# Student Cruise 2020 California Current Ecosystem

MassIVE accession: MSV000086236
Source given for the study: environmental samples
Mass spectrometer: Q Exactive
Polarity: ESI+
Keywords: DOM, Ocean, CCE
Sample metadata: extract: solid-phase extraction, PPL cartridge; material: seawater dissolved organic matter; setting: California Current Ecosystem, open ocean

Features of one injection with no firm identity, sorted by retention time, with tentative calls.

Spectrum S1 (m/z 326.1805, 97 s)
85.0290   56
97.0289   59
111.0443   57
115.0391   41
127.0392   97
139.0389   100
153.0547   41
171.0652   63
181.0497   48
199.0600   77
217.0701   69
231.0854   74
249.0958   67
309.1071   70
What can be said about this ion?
Tentative composition C13H28NO8+. This ion alone may not settle the call.

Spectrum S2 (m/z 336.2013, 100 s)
99.0444   4 C5H7O2+
144.1018   11 C7H14NO2+
162.1125   100 C7H16NO3+
304.1755   28 C14H26NO6+ (loss of CH4O)
336.2015   50 C15H30NO7+ precursor
Identity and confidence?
Ion C15H30NO7+, likely [M+H]+ of C15H29NO7; structure open.

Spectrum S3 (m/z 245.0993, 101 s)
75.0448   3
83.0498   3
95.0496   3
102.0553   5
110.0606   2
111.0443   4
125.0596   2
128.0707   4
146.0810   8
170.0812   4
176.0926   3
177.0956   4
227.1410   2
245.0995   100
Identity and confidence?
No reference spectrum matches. No confident formula. By mass alone: 170.0812 C8H12NO3+, 128.0707 C6H10NO2+, 102.0553 C4H8NO2+, 95.0496 C6H7O+, 83.0498 C5H7O+.

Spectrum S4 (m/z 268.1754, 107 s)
87.0448   22 C4H7O2+
97.0289   98 C5H5O2+
99.0447   36 C5H7O2+
109.0289   22 C6H5O2+
111.0444   45 C6H7O2+
127.0392   100 C6H7O3+
129.0546   23 C6H9O3+
141.0548   51 C7H9O3+
169.0499   38
187.0602   39
194.1173   22
201.0756   55
219.0863   31
250.1069   35
Identity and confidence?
Tentative composition C11H26NO6+. This spectrum alone may not be enough to confirm it.

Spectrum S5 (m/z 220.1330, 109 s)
82.0657   11 C5H8N+
83.0497   29 C5H7O+
84.0449   26 C4H6NO+
86.0605   5 C4H8NO+
98.0604   7 C5H8NO+
110.0603   15 C6H8NO+
111.0443   50 C6H7O2+
113.0600   9 C6H9O2+
126.0551   28 C6H8NO2+ (loss of C7H10)
128.0707   55 C6H10NO2+ (loss of C7H8)
152.0705   11 C8H10NO2+ (loss of C5H8)
170.0811   95
188.0917   12
220.1332   100 C13H18NO2+ precursor
Which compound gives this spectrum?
Ion C13H18NO2+, likely [M+H]+ of C13H17NO2; structure open.

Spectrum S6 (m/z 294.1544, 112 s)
83.0499   33 C5H7O+
88.0398   26 C3H6NO2+
97.0289   27 C5H5O2+
111.0443   44 C6H7O2+
116.0709   38 C5H10NO2+
126.0551   39 C6H8NO2+
139.0388   25 C7H7O3+
200.0917   26 C9H14NO4+ (loss of C3H10O3)
218.1017   27
221.1169   33
226.1077   23 C11H16NO4+ (loss of CH8O3)
244.1182   47 C11H18NO5+ (loss of CH6O2)
262.1284   100 C11H20NO6+ (loss of CH4O)
277.1187   25
Identity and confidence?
Tentative composition C12H24NO7+. This spectrum alone may not be enough to confirm it.

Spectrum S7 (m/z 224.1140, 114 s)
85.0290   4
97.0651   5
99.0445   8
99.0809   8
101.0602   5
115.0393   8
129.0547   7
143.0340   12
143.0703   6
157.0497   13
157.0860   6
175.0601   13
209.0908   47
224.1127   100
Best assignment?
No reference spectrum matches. No confident formula. By mass alone: 157.0860 C8H13O3+, 101.0602 C5H9O2+.

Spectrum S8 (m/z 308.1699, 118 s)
87.0447   56 C4H7O2+
88.0399   98
97.0289   66 C5H5O2+
99.0444   53 C5H7O2+
109.0288   48 C6H5O2+
117.0546   50 C5H9O3+
126.0553   79
127.0393   100 C6H7O3+
161.0461   56
194.0755   69
250.1443   70
278.1234   58 C11H20NO7+ (loss of C2H6)
292.1216   51
293.1144   96
Annotation?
Tentative composition C13H26NO7+.

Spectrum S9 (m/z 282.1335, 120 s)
97.0288   6 C5H5O2+
127.0391   50 C6H7O3+
137.0235   8 C7H5O3+
149.0963   7 C10H13O+
151.0756   5 C9H11O2+
169.0495   27 C8H9O4+
178.0861   7 C10H12NO2+
194.1178   8 C11H16NO2+ (loss of C3H4O3)
197.0445   100 C9H9O5+ (loss of C5H11N)
215.0552   5
224.0917   9 C11H14NO4+ (loss of C3H6O)
233.0663   5
236.1279   18 C13H18NO3+ (loss of CH2O2)
282.1339   62 C14H20NO5+ precursor
Which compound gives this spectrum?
[M+H]+ of C14H19NO5; probably CC(=O)CC(C)NC(Cc1ccc(O)c(O)c1)C(=O)O or a near isomer.

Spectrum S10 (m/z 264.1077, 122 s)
84.0450   48 C4H6NO+
111.0444   15 C6H7O2+
126.0551   100 C6H8NO2+
128.0708   16 C6H10NO2+
154.0498   37 C7H8NO3+
169.0495   18 C8H9O4+ (loss of C2H9NO3)
172.0605   32 C7H10NO4+ (loss of C3H8O3)
196.0604   30 C9H10NO4+ (loss of CH8O3)
196.0966   15
214.0710   28 C9H12NO5+ (loss of CH6O2)
214.1065   17
232.0810   15
232.1174   28
246.1124   18
Best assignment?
Ion C10H18NO7+, likely [M+H]+ of C10H17NO7; structure open.

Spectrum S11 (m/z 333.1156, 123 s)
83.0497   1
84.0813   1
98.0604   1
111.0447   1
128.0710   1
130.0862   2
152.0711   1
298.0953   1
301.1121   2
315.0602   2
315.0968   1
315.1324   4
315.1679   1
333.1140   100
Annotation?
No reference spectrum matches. No confident formula. By mass alone: 152.0711 C8H10NO2+, 130.0862 C6H12NO2+, 128.0710 C6H10NO2+, 111.0447 C6H7O2+, 98.0604 C5H8NO+, 84.0813 C5H10N+, 83.0497 C5H7O+.

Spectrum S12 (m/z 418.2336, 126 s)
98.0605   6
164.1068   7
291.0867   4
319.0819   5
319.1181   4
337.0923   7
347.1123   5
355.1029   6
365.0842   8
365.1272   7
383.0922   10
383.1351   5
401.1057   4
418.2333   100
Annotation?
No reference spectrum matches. No confident formula. By mass alone: 98.0605 C5H8NO+.

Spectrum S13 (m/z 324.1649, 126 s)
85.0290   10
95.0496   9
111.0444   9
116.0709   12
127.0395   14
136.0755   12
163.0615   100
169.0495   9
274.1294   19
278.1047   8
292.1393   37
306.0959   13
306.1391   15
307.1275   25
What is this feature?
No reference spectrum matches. No confident formula. Precursor loses CH4O to 292.1393. By mass alone: 163.0615 C7H7N4O+, 127.0395 C6H7O3+, 116.0709 C5H10NO2+, 111.0444 C6H7O2+, 95.0496 C6H7O+, 85.0290 C4H5O2+.

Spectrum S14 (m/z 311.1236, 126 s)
247.1074   12 C13H15N2O3+ (loss of CH2O2 + H2O)
248.0919   14 C13H14NO4+ (loss of CH5NO2)
249.1232   12 C13H17N2O3+ (loss of CH2O3)
251.1029   11 C12H15N2O4+ (loss of C2H4O2)
265.1198   18 C13H17N2O4+ (loss of CH2O2)
275.1017   14
276.0877   11 C14H14NO5+ (loss of H2O + NH3)
279.0990   18 C13H15N2O5+ (loss of CH4O)
279.1333   16
293.1135   56 C14H17N2O5+ (loss of H2O)
293.1505   36
294.0977   21 C14H16NO6+ (loss of NH3)
294.1360   11
311.1242   100 C14H19N2O6+ precursor
What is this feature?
Ion C14H19N2O6+, likely [M+H]+ of C14H18N2O6; structure open.
Possible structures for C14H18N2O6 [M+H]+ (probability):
  NC(=O)CCC(NC(Cc1ccc(O)cc1)C(=O)O)C(=O)O: 0.20
  O=C(O)CCCCN=CC=C1C=C(C(=O)O)NC(C(=O)O)C1: 0.04
  NC(CC(=O)O)C(=O)C1(CC(NC=O)C(=O)O)C=CC=CC1: 0.04
  something else: 0.72

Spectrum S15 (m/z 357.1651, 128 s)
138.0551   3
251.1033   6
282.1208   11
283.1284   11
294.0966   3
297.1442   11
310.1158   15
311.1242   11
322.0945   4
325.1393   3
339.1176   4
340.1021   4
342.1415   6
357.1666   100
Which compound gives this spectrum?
Tentative composition C16H25N2O7+.

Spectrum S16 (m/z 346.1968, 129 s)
112.0761   9 C6H10NO+
136.0759   9 C8H10NO+
138.0552   9 C7H8NO2+
178.0863   17 C10H12NO2+
212.1394   18 C10H18N3O2+
238.1069   13
265.1066   8
287.1604   13 C13H23N2O5+ (loss of C2H5NO)
288.1443   17 C13H22NO6+ (loss of C2H6N2)
293.1020   9
311.0764   10
311.1126   11
314.1726   13 C14H24N3O5+ (loss of CH4O)
346.1995   100 C15H28N3O6+ precursor
What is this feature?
Tentative composition C15H28N3O6+.

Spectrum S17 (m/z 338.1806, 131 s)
87.0446   39 C4H7O2+
88.0762   8 C4H10NO+
94.0656   6 C6H8N+
98.0605   18 C5H8NO+
128.0708   6 C6H10NO2+
130.0864   92 C6H12NO2+
139.0393   6 C7H7O3+
146.0812   34 C6H12NO3+
160.0969   9 C7H14NO3+
172.0968   9 C8H14NO3+
204.1230   10 C9H18NO4+
274.1287   7 C12H20NO6+ (loss of C2H8O2)
288.1444   21 C13H22NO6+ (loss of CH6O2)
306.1546   100
What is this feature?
Ion C14H28NO8+, likely [M+H]+ of C14H27NO8; structure open. Likely class: Organooxygen compounds.

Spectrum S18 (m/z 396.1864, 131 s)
84.0450   14 C4H6NO+
98.0605   14 C5H8NO+
111.0445   13 C6H7O2+
126.0552   49 C6H8NO2+
138.0550   100 C7H8NO2+
140.0706   13 C7H10NO2+
144.0656   18 C6H10NO3+
158.0811   11 C7H12NO3+
168.0655   27 C8H10NO3+
182.0811   16 C9H12NO3+
186.0761   23 C8H12NO4+
200.0918   19 C9H14NO4+
204.0867   18 C8H14NO5+
218.1020   24 C9H16NO5+
What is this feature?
[M+H]+ of C16H29NO10; a weak lead is COC1OC(C)C(OC2OC(CO)C(O)C(OC)C2NC(C)=O)C(O)C1O or something close to it. Likely class: Organooxygen compounds.

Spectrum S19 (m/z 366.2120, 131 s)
83.0498   27 C5H7O+
100.0761   25 C5H10NO+
111.0444   27 C6H7O2+
126.0552   18 C6H8NO2+
128.0708   29 C6H10NO2+
170.0811   38 C8H12NO3+
174.1125   75 C8H16NO3+
179.0339   100 C9H7O4+
188.0920   28 C8H14NO4+
196.0603   18 C9H10NO4+
239.0547   30
316.1025   21
334.1856   20
366.2115   70 C16H32NO8+ precursor
Identity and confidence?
Ion C16H32NO8+, likely [M+H]+ of C16H31NO8; structure open. Likely class: Organooxygen compounds.

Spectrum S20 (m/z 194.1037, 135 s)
94.0403   2 C4H4N3+
124.0507   13 C5H6N3O+ (loss of C3H6N2)
134.0965   2
135.0441   2 C6H5N3O+•
142.0614   1
148.1121   1
162.0553   1
162.0913   5
163.0614   2 C7H7N4O+ (loss of CH5N)
166.0860   2 C7H10N4O+•
176.0699   3 C8H8N4O+•
176.1069   8
179.0806   2 C7H9N5O+•
194.1028   100 C8H12N5O+ precursor
Annotation?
Tentative composition C8H12N5O+.

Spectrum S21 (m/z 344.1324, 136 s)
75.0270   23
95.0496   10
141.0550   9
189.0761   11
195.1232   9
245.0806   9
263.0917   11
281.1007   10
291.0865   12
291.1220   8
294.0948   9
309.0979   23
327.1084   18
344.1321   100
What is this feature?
Tentative composition C13H23NNaO8+. This ion alone may not settle the call.

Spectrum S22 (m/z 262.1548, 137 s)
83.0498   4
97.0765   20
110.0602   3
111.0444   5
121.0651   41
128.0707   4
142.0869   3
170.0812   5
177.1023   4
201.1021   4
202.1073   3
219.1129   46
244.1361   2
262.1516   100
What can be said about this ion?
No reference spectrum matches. Tentative formulas, best first: C14H20N3O2+ 0.68. Under C14H20N3O2+: peaks explained: 219.1129 C12H15N2O2+, 201.1021 C12H13N2O+, 177.1023 C10H13N2O+, 142.0869 C7H12NO2+, 128.0707 C6H10NO2+, 121.0651 C8H9O+, 111.0444 C6H7O2+, 110.0602 C6H8NO+, 97.0765 C5H9N2+, 83.0498 C5H7O+.

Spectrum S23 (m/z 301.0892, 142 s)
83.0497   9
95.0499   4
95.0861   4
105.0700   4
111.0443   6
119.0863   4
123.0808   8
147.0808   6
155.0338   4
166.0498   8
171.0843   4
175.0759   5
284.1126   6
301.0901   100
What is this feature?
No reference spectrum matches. No confident formula. By mass alone: 123.0808 C8H11O+, 119.0863 C9H11+, 111.0443 C6H7O2+, 105.0700 C8H9+, 95.0861 C7H11+, 95.0499 C6H7O+, 83.0497 C5H7O+.

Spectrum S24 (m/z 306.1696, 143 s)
83.0498   1 C5H7O+
84.0450   1 C4H6NO+
96.0812   13 C6H10N+
116.0709   1 C5H10NO2+
119.0858   1 C9H11+
130.0868   1 C6H12NO2+
191.0702   1 C11H11O3+
228.1385   3 C15H18NO+ (loss of C2H6O3)
246.1499   1 C15H20NO2+ (loss of C2H4O2)
256.1353   3
274.1450   12 C16H20NO3+ (loss of CH4O)
288.1267   2
288.1643   2
306.1706   100 C17H24NO4+ precursor
Best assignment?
Ion C17H24NO4+, likely [M+H]+ of C17H23NO4; structure open.
Possible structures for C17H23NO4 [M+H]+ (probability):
  COC1CC=C2CCN3CCCC4(O)COC(=O)C=C4C23C1: 0.18
  something else: 0.82

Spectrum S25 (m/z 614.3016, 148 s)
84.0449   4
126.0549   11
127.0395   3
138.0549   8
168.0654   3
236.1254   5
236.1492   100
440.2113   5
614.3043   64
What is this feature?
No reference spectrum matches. No confident formula. By mass alone: 138.0549 C7H8NO2+, 126.0549 C6H8NO2+.

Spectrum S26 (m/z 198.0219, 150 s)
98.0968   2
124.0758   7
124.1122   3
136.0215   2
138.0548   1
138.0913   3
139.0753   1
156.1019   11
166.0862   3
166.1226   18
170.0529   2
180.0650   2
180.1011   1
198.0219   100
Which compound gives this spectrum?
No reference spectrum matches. No confident formula.

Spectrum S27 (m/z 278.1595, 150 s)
83.0497   16 C5H7O+
84.0450   17 C4H6NO+
88.0762   25 C4H10NO+
102.0918   86 C5H12NO+
110.0604   15 C6H8NO+
126.0552   22 C6H8NO2+
128.0708   28 C6H10NO2+
158.0812   50 C7H12NO3+
182.0810   21 C9H12NO3+ (loss of C3H12O3)
196.0968   100 C10H14NO3+ (loss of C2H10O3)
214.1066   24
228.1224   34
246.1335   69 C11H20NO5+ (loss of CH4O)
260.1267   22
What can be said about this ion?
Ion C12H24NO6+, likely [M+H]+ of C12H23NO6; structure open.

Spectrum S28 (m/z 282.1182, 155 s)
95.0132   3
127.0391   45 C6H7O3+
137.0233   7 C7H5O3+
169.0495   26 C8H9O4+
197.0444   100 C9H9O5+ (loss of CH11NO3)
233.0655   3
Identity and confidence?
Ion C10H20NO8+, likely [M+NH4]+ of C10H16O8; structure open.

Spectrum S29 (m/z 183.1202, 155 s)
81.0705   9 C6H9+
87.0268   48 C4H7S+ (loss of C7H12)
93.0704   10 C7H9+ (loss of C4H10S)
95.0859   5 C7H11+ (loss of C4H8S)
101.0423   14 C5H9S+ (loss of C6H10)
113.0422   4 C6H9S+ (loss of C5H10)
113.9639   12
123.0443   4
123.0807   4
124.0759   5
127.0577   65 C7H11S+ (loss of C4H8)
137.0598   6
138.0913   7
183.1203   100 C11H19S+ precursor
What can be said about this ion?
Tentative composition C11H19S+.
